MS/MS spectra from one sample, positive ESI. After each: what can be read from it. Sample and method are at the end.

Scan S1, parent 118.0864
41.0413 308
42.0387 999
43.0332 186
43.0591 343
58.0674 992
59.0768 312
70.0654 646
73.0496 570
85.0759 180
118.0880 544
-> Best ion formula, uncertain: C5H12NO2+. Much of the strong signal is not assigned to this ion.

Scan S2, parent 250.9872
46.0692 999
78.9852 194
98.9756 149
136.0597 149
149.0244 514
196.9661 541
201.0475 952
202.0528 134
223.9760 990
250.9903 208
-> Neutral losses: HCN to 223.9760.

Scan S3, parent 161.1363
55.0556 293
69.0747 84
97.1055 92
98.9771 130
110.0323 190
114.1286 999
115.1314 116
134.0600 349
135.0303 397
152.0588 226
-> Unassigned.

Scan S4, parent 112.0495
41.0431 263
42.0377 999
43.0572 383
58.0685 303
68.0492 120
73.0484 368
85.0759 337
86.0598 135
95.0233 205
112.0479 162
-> Neutral losses: NH3 to 95.0233.

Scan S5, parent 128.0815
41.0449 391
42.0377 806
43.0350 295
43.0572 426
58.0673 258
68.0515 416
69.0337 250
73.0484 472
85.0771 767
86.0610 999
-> Likely formula C5H9N3O ([M+H]+, ion C5H10N3O+). Much of the strong signal is not assigned to this ion.

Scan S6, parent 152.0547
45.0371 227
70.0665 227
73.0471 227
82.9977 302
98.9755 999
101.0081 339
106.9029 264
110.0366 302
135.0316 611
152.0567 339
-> Unknown.

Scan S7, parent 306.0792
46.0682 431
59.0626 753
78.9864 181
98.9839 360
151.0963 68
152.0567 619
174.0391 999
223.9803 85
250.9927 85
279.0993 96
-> Likely formula C10H13N5O5 ([M+Na]+, ion C10H13N5NaO5+). Another ion of the same compound would help confirm this. Estimated probability 0.88.
Peak assignments: 174.0391: C5H5N5NaO+ (loss of C5H8O4)

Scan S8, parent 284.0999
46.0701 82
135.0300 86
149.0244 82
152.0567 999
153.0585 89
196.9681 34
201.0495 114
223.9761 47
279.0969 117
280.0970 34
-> Likely formula C10H13N5O5 ([M+H]+, ion C10H14N5O5+). Estimated probability 0.90.
Structure candidates for C10H13N5O5 [M+H]+, most likely first: Guanosine, Nc1nc2c(ncn2C2OC(CO)C(O)C2O)c(=O)[nH]1, p=13%; Nc1c2ncn(C3OC(CO)C(O)C3O)c2nc[n+]1[O-], p=5%; not listed, p=82%

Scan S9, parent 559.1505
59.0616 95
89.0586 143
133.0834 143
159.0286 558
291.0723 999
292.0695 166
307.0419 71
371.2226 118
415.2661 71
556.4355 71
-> Low-mass fragments fit 89.0586 C4H9O2+, 59.0616 C2H7N2+.

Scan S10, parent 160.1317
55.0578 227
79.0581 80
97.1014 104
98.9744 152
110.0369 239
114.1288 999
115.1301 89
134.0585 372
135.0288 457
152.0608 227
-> Best ion formula, uncertain: C8H18NO2+. Much of the strong signal is not assigned to this ion.

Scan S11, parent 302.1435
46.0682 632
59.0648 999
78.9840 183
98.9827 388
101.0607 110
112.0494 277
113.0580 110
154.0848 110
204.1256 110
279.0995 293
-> Low-mass fragments fit 112.0494 C4H6N3O+.

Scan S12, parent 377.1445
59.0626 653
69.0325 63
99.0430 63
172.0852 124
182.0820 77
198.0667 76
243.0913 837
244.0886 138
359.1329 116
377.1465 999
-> Likely Riboflavin, Cc1cc2nc3c(=O)[nH]c(=O)nc-3n(CC(O)C(O)C(O)CO)c2cc1C (C17H20N4O6, [M+H]+). Likely class: Pteridines and derivatives. Estimated probability 0.78.
Peak assignments: 182.0820: C9H12NO3+ (loss of C8H9N3O3); 198.0667: C11H8N3O+ (loss of C6H13NO5); 243.0913: C12H11N4O2+ (piece *n1c2nc(=O)[nH]c(=O)c-2nc2cc(C)c(C)cc21); 244.0886: C16H10N3+ (loss of CH11NO6); 359.1329: C17H19N4O5+ (loss of H2O); 377.1465: C17H21N4O6+ (precursor)
Structure candidates for C17H20N4O6 [M+H]+, most likely first: Riboflavin, Cc1cc2nc3c(=O)[nH]c(=O)nc-3n(CC(O)C(O)C(O)CO)c2cc1C, p=78%; Cc1cc2nc3[nH]c(=O)n(CC(O)C(O)C(O)CO)c(=O)c3nc2cc1C, p=6%; Cc1cc2nc(-c3nnco3)c(=O)n(CC(O)C(O)C(O)CO)c2cc1C, p=6%; Cc1cccc2c1nc1c(=O)n(C)c(=O)nc-1n2CC(O)C(O)C(O)CO, p=4%; not listed, p=6%

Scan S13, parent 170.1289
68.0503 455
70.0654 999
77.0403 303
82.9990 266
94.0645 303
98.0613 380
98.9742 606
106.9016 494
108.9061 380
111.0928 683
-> Best ion formula, uncertain: C8H16N3O+. This spectrum alone may not be enough to confirm it. Much of the strong signal is not assigned to this ion.

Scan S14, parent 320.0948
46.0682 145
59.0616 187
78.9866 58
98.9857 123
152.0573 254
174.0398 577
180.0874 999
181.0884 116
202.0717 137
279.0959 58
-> Neutral losses: C6H10O4 to 174.0398. Low-mass fragments fit 59.0616 C2H7N2+.

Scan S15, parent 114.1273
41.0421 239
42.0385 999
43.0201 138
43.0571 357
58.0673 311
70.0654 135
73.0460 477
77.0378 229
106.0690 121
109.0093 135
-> Low-mass fragments fit 70.0654 C4H8N+.
